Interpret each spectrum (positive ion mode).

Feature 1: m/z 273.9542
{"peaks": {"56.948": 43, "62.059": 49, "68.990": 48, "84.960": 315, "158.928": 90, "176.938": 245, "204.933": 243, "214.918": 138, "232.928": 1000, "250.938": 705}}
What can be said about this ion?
Likely inorganic or metal-containing ion. Retention time: 62 s.

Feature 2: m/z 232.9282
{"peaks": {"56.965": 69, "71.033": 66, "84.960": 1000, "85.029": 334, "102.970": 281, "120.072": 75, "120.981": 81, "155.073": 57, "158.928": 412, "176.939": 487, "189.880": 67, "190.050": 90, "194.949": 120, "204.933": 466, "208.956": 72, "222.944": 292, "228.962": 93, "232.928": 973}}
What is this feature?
Likely inorganic or metal-containing ion. Retention time: 64 s.

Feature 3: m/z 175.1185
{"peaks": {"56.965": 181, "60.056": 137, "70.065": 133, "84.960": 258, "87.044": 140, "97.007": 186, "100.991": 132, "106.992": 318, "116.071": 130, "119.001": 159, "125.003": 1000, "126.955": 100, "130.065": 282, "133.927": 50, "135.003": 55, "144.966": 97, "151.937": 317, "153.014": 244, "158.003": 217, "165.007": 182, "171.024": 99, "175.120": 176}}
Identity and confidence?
Best ion formula, uncertain: C6H15N4O2+. A better scan would help confirm this. Some main peaks are unassigned, so the spectrum may be mixed. Retention time: 64 s.
